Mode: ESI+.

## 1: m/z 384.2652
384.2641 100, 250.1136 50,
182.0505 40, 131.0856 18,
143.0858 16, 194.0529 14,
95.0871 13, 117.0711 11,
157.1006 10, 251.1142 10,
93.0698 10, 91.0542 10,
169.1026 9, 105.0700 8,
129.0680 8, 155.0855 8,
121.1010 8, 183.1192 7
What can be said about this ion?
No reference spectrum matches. No formula scored well. By mass alone: 157.1006 C12H13+, 155.0855 C12H11+, 143.0858 C11H11+, 131.0856 C10H11+, 121.1010 C9H13+, 105.0700 C8H9+, 93.0698 C7H9+, 91.0542 C7H7+. Often a marker: 91.0542 (benzyl or tropylium); isomers are possible. Elutes at 5.0 min.

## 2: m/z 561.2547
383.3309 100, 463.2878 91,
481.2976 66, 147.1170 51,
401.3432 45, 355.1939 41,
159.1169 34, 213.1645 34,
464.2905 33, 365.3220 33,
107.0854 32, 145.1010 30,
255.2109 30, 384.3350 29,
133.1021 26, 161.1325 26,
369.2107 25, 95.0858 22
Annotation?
Tentative composition C27H45O8S2+. Confidence 0.54. Elutes at 5.4 min.
Ranked candidates for C27H48O10S2 [M+H-2H2O]+: CC(CCCC(C)C1CCC2C3C(O)CC4CC(OS(=O)(=O)O)CCC4(C)C3CC(O)C12C)COS(=O)(=O)O (in silico) (0.16); not listed (0.84)
Peak assignments: 95.0858 C7H11+; 107.0854 C8H11+; 133.1021 C10H13+; 145.1010 C11H13+; 147.1170 C11H15+; 159.1169 C12H15+; 161.1325 C12H17+; 213.1645 C16H21+; 255.2109 C19H27+; 355.1939 C19H31O4S+; 369.2107 C20H33O4S+; 463.2878 C27H43O4S+ (H2O4S lost); 481.2976 C27H45O5S+ (SO3 lost)

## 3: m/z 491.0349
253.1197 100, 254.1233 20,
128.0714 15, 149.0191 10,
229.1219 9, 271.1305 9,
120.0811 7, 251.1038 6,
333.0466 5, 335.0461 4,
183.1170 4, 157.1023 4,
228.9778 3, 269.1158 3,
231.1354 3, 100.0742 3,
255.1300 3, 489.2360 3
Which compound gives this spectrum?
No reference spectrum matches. No formula scored well. By mass alone: 128.0714 C6H10NO2+, 120.0811 C8H10N+. Elutes at 4.8 min.

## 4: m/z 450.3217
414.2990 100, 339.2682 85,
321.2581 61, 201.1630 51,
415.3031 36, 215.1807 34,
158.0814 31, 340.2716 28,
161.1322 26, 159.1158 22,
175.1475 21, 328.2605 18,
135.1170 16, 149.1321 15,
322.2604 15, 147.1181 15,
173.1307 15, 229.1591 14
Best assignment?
[M+H]+ of C26H43NO5, probably Glycoursodeoxycholic acid, CC(CCC(=O)NCC(=O)O)C1CCC2C3C(O)CC4CC(O)CCC4(C)C3CCC12C. Likely class: Steroids and steroid derivatives. Confidence 0.83. Elutes at 5.7 min.
Ranked candidates for C26H43NO5 [M+H]+: Glycoursodeoxycholic acid, CC(CCC(=O)NCC(=O)O)C1CCC2C3C(O)CC4CC(O)CCC4(C)C3CCC12C (0.83); glycodeoxycholic acid, CC(CCC(=O)NCC(=O)O)C1CCC2C3CCC4CC(O)CCC4(C)C3CC(O)C12C (0.03); not listed (0.14)
Peak assignments: 135.1170 C10H15+; 149.1321 C11H17+; 158.0814 C7H12NO3+ (piece *C(C)CCC(=O)NCC(=O)O); 161.1322 C12H17+; 175.1475 C13H19+; 201.1630 C15H21+; 229.1591 C16H21O+; 321.2581 C24H33+; 339.2682 C24H35O+; 414.2990 C26H40NO3+ (2 H2O lost)

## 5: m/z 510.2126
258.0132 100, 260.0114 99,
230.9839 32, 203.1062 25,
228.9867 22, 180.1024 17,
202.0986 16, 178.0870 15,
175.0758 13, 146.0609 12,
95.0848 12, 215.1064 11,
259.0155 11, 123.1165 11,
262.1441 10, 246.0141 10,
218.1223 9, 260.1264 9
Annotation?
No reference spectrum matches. No formula scored well. By mass alone: 123.1165 C9H15+. Elutes at 6.8 min.

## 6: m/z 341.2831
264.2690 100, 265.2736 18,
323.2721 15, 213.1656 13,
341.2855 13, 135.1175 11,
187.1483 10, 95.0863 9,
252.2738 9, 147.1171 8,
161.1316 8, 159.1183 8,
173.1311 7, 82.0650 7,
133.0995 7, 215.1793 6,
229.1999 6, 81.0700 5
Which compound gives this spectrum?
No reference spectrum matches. No formula scored well. Losses from the precursor: H2O to 323.2721. By mass alone: 147.1171 C11H15+, 135.1175 C10H15+, 95.0863 C7H11+, 82.0650 C5H8N+, 81.0700 C6H9+. Elutes at 7.4 min.

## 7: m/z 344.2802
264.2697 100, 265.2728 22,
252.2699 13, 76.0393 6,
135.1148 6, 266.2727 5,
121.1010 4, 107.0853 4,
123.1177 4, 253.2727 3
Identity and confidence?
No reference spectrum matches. Candidate ion formulas, none certain: C19H38NO4+ (66% of fragment height). Assuming C19H38NO4+: main product ions: 264.2697 C18H34N+, 252.2699 C17H34N+, 121.1010 C9H13+, 76.0393 C2H6NO2+. Elutes at 7.4 min.

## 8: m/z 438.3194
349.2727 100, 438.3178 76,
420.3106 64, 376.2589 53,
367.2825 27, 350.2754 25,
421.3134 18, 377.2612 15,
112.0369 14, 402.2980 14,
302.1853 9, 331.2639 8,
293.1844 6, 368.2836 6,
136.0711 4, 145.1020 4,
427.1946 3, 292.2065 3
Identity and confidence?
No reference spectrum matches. Candidate ion formulas, none certain: C23H45NNaO5+ (60% of fragment height). Losses from the precursor: 2 H2O to 402.2980. Elutes at 6.1 min.

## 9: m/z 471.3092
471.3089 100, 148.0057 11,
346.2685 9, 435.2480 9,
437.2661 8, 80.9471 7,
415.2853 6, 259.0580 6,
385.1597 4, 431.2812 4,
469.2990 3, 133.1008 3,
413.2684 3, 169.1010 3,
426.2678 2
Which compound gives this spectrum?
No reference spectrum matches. No formula scored well. By mass alone: 169.1010 C13H13+, 133.1008 C10H13+. Elutes at 6.4 min.

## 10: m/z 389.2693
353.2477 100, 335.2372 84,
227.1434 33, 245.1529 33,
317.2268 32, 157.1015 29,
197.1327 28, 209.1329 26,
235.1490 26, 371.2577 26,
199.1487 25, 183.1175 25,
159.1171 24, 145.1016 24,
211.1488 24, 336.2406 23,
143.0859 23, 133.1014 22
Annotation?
[M+H-H2O]+ of C24H38O5, probably 7-Ketodeoxycholic acid, CC(CCC(=O)O)C1CCC2C3C(=O)CC4CC(O)CCC4(C)C3CC(O)C12C. Confidence 0.74. Elutes at 5.4 min.
Ranked candidates: 7-Ketodeoxycholic acid, CC(CCC(=O)O)C1CCC2C3C(=O)CC4CC(O)CCC4(C)C3CC(O)C12C as [M+H-H2O]+ (0.74); 9(11),(5beta)-Cholenic acid-3alpha-ol-12-one, CC(CCC(=O)O)C1CCC2C3CCC4CC(O)CCC4(C)C3=CC(=O)C12C as [M+H]+ (0.04); not listed (0.22)
Peak assignments: 133.1014 C10H13+; 143.0859 C11H11+; 145.1016 C11H13+; 157.1015 C12H13+; 159.1171 C12H15+; 183.1175 C14H15+; 197.1327 C15H17+; 199.1487 C15H19+; 209.1329 C16H17+; 211.1488 C16H19+; 227.1434 C16H19O+; 245.1529 C16H21O2+; 317.2268 C24H29+ (H8O4 lost); 335.2372 C24H31O+ (3 H2O lost); 353.2477 C24H33O2+ (2 H2O lost); 371.2577 C24H35O3+ (H2O lost)

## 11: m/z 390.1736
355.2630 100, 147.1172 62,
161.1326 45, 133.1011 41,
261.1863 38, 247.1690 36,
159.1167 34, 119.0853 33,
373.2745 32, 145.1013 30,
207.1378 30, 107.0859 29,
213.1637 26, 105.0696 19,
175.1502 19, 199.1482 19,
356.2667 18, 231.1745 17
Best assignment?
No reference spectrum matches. No formula scored well. By mass alone: 161.1326 C12H17+, 159.1167 C12H15+, 147.1172 C11H15+, 145.1013 C11H13+, 133.1011 C10H13+, 119.0853 C9H11+, 107.0859 C8H11+, 105.0696 C8H9+. Elutes at 5.2 min.

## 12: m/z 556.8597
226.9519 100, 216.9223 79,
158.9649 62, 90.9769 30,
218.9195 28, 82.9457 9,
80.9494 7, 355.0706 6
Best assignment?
Likely inorganic or metal-containing ion. Confidence 0.80. Elutes at 11.7 min.

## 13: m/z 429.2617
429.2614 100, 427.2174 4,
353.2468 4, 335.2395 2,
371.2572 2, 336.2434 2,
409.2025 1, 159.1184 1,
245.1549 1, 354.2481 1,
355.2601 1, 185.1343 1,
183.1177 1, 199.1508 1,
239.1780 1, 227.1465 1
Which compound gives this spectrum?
Composition C24H38NaO5+; not identified further. Elutes at 5.4 min.

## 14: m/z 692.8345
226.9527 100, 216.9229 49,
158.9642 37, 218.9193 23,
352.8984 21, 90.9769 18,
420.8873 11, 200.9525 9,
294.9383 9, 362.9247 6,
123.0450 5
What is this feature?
Likely inorganic or metal-containing ion. Confidence 0.80. Elutes at 11.4 min.

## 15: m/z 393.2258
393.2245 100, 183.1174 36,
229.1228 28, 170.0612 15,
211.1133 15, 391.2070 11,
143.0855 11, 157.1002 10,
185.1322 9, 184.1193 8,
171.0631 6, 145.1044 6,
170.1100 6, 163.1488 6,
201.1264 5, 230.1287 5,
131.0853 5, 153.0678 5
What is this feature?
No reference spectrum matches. No formula scored well. By mass alone: 163.1488 C12H19+, 143.0855 C11H11+, 131.0853 C10H11+. Elutes at 4.8 min.

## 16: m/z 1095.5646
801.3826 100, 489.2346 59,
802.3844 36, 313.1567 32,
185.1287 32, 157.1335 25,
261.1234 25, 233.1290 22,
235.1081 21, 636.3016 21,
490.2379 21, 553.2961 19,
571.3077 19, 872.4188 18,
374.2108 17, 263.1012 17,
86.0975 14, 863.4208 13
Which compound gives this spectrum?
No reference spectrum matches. No formula scored well. By mass alone: 157.1335 C8H17N2O+. Elutes at 4.7 min.

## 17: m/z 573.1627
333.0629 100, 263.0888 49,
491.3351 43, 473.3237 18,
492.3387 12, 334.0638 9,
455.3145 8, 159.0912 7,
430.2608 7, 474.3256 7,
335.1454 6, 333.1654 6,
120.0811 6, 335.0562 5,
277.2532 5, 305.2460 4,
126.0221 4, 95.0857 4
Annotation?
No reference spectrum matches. No formula scored well. By mass alone: 159.0912 C10H11N2+, 120.0811 C8H10N+. Elutes at 4.7 min.

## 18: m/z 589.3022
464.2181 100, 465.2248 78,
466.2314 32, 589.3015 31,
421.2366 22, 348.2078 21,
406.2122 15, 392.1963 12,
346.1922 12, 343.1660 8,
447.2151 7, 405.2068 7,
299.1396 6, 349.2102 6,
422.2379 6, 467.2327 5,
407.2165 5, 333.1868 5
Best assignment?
C33H41N4O6+; most likely C33H40N4O6 as [M+H]+. No structure assigned. Likely class: Tetrapyrroles and derivatives. Confidence 0.87. Elutes at 4.9 min.
Ranked candidates for C33H40N4O6 [M+H]+: CC=C1C(=CC2=NC(=Cc3[nH]c(CC4NC(=O)C(CC)=C4C)c(C)c3CCC(=O)O)C(CCC(=O)O)=C2C)NC(=O)C1C (in silico) (0.13); not listed (0.87)
Peak assignments: 299.1396 C17H19N2O3+; 343.1660 C19H23N2O4+; 346.1922 C22H24N3O+; 348.2078 C22H26N3O+; 392.1963 C23H26N3O3+; 405.2068 C26H29O4+; 406.2122 C24H28N3O3+; 421.2366 C27H33O4+; 464.2181 C26H30N3O5+; 465.2248 C26H31N3O5+•; 589.3015 C33H41N4O6+ (precursor)

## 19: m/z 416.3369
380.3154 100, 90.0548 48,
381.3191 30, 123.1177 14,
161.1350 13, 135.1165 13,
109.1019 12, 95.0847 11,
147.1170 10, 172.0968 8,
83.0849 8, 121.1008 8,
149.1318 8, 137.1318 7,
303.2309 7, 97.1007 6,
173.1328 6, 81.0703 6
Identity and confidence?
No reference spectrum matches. No formula scored well. Losses from the precursor: 2 H2O to 380.3154. By mass alone: 173.1328 C13H17+, 149.1318 C11H17+, 147.1170 C11H15+, 137.1318 C10H17+, 135.1165 C10H15+, 123.1177 C9H15+, 121.1008 C9H13+, 109.1019 C8H13+, 97.1007 C7H13+, 90.0548 C3H8NO2+, 83.0849 C6H11+, 81.0703 C6H9+. Elutes at 6.0 min.

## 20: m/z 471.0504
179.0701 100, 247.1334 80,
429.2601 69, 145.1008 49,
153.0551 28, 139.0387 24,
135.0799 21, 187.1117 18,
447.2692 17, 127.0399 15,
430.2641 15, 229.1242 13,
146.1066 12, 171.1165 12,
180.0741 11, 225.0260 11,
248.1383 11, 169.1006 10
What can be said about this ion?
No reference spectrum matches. No formula scored well. By mass alone: 171.1165 C13H15+, 169.1006 C13H13+, 153.0551 C8H9O3+, 145.1008 C11H13+. Elutes at 5.3 min.

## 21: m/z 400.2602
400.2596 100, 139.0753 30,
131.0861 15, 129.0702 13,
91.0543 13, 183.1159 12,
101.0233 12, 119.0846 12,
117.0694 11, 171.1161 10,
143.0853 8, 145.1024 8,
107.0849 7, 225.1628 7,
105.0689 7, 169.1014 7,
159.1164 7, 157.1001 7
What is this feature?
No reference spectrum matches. Candidate ion formulas, none certain: C23H34N3O3+ (68% of fragment height). By mass alone: 171.1161 C13H15+, 169.1014 C13H13+, 159.1164 C12H15+, 143.0853 C11H11+, 131.0861 C10H11+, 129.0702 C10H9+, 117.0694 C9H9+, 107.0849 C8H11+, 101.0233 C4H5O3+, 91.0543 C7H7+. Often a marker: 91.0543 (benzyl or tropylium); isomers are possible. Elutes at 4.6 min.

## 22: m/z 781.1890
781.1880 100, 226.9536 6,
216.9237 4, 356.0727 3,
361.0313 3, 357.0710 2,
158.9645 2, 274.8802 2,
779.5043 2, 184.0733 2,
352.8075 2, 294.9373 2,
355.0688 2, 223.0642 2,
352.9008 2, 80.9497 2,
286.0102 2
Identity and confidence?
Likely siloxane background ion. A better scan would help confirm this. Confidence 0.93. Elutes at 10.5 min.

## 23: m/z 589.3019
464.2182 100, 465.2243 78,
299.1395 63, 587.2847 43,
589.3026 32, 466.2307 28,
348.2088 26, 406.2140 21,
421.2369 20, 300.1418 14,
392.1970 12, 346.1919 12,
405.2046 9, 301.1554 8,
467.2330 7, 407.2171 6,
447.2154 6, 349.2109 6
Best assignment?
C33H41N4O6+; most likely C33H40N4O6 as [M+H]+. No structure assigned. Confidence 0.85. Elutes at 5.5 min.
Ranked candidates for C33H40N4O6 [M+H]+: CC=C1C(=CC2=NC(=Cc3[nH]c(CC4NC(=O)C(CC)=C4C)c(C)c3CCC(=O)O)C(CCC(=O)O)=C2C)NC(=O)C1C (in silico) (0.13); not listed (0.87)
Peak assignments: 299.1395 C17H19N2O3+; 301.1554 C17H21N2O3+; 346.1919 C22H24N3O+; 392.1970 C23H26N3O3+; 464.2182 C26H30N3O5+; 465.2243 C26H31N3O5+•; 589.3026 C33H41N4O6+ (precursor)

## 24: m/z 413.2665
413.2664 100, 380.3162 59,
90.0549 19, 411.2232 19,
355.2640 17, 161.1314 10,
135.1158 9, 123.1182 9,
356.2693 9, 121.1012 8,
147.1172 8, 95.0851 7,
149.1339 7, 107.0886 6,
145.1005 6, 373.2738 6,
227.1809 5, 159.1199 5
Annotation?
C24H38NaO4+; most likely C24H38O4 as [M+Na]+. No structure assigned. Elutes at 6.0 min.

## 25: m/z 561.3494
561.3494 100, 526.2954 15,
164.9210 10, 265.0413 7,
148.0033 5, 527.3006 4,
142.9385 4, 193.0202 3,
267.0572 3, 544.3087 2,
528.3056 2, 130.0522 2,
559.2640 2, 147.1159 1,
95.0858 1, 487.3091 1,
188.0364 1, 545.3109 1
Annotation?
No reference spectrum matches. No formula scored well. By mass alone: 95.0858 C7H11+. Elutes at 6.2 min.

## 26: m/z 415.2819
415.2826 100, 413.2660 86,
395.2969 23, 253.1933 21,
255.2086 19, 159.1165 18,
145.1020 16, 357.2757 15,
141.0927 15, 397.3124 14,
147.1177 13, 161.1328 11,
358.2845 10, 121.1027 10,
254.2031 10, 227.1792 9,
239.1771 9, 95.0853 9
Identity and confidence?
Tentative composition C24H40NaO4+. Possibly formed in the source. Elutes at 6.4 min.

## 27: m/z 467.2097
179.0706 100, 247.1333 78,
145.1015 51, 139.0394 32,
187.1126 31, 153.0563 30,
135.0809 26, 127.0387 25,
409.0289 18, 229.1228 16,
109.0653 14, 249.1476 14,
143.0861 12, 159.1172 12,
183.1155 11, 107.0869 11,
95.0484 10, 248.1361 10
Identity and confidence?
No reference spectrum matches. No formula scored well. By mass alone: 159.1172 C12H15+, 145.1015 C11H13+, 143.0861 C11H11+, 139.0394 C7H7O3+, 135.0809 C9H11O+, 109.0653 C7H9O+. Elutes at 5.3 min.

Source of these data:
Species: Kyphosus
Mass spectrometer: maXis
Study design: Untargeted LC-MS/MS of digesta from gut subsections of Kyphosus fish (stomach, midgut, hindgut, pyloric caeca) to describe how gut metabolomes change along the gastrointestinal tract. The design is observational, with five fish sampled at several gut positions, paired with 16S microbiota profiling.
Sample: method: polar C18, ESI positive, DDA, maXis HD; gut section: midgut 3; material: gut digesta; extract: 50% MeOH/H2O
Title: Fishgut Samples from Kona June 2019
Tags: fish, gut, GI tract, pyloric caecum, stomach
